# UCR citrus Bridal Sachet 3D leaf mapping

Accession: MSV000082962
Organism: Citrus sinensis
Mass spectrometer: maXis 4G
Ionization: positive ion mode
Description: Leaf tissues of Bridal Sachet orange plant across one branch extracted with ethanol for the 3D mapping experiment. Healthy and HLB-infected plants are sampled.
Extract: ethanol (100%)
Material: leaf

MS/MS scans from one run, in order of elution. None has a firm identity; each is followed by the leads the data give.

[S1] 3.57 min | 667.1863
361.091; 100.00 [C18H17O8+] | 362.094; 28.78 | 667.193; 22.73 | 622.240; 22.12 | 346.059; 15.76 | 363.097; 15.45
272.069; 13.02 | 300.053; 13.02 | 651.307; 12.12 | 621.235; 10.30 | 423.146; 10.00 | 103.075; 9.70 [C5H11O2+]
251.080; 9.70 | 345.090; 9.70 [C25H13O2+]
Call: Tentative composition C30H35O17+. Estimated probability 0.54.

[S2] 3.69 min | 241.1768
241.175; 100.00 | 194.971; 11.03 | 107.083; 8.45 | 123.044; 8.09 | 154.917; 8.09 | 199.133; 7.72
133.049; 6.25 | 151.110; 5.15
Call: Composition C12H26NaO3+; not identified further. This ion alone may not settle the call.

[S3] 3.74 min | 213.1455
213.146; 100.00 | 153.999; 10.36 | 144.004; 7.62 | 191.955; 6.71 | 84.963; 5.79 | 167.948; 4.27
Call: Tentative composition C10H22NaO3+. This ion alone may not settle the call.

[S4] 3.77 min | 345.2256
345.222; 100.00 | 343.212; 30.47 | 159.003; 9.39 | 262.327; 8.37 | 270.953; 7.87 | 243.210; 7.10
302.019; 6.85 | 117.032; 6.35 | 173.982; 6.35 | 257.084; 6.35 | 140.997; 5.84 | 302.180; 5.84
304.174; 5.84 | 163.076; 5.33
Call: Composition C16H34NaO6+; not identified further. This ion alone may not settle the call.

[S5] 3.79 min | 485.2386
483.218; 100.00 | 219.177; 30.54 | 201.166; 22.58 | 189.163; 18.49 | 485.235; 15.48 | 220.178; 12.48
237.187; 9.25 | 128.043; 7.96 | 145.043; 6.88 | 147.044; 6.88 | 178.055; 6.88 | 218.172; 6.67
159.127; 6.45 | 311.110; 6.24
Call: Tentative composition C24H37O10+. This scan alone may not settle the call.

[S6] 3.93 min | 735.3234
735.321; 100.00 [C37H44N8NaO7+ precursor] | 707.326; 9.89 [C36H44N8NaO6+ (loss of CO)] | 376.151; 9.19 | 714.352; 6.54 | 636.290; 5.78 | 522.248; 5.68
732.311; 4.38 | 377.145; 3.62 | 189.103; 3.46 [C11H13N2O+] | 708.329; 3.19 | 375.175; 2.87 | 317.149; 2.81
235.134; 2.65 | 327.143; 2.65
Call: Tentatively Citrusin II, CC1NC(=O)C2CCCN2C(=O)CNC(=O)CNC(=O)C(Cc2c[nH]c3ccccc23)NC(=O)C(Cc2ccccc2)NC(=O)C2CCCN2C1=O or a related isomer (C37H44N8O7, [M+Na]+). This scan alone may not settle the call. Estimated probability 0.51.

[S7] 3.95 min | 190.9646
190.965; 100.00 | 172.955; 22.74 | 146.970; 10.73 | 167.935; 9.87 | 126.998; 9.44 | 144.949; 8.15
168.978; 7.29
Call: Composition C7H5Cl2O2+; not identified further. This scan alone may not settle the call.

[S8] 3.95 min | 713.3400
713.343; 100.00 [C37H45N8O7+ precursor] | 685.346; 23.06 [C36H45N8O6+ (loss of CO)] | 159.089; 16.02 | 256.144; 14.82 [C15H18N3O+] | 284.136; 8.87 | 686.333; 8.78 [C36H44N7O7+ (loss of HCN)]
132.081; 7.14 [C9H10N+] | 195.112; 5.40 [C10H15N2O2+] | 430.220; 5.31 | 252.132; 5.03 | 353.197; 4.94 | 403.174; 4.94
376.150; 4.85 | 566.273; 4.67
Call: Ion C37H45N8O7+, likely [M+H]+ of C37H44N8O7; structure open. Class: Carboxylic acids and derivatives. This scan alone may not settle the call. Estimated probability 0.93.
Possible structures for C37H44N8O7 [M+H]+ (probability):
- CC1NC(=O)CNC(=O)CNC(=O)C(Cc2ccccc2)NC(=O)C(Cc2c[nH]c3ccccc23)NC(=O)C2CCCN2C(=O)C2CCCN2C1=O (in silico) (0.19)
- none of these (0.81)
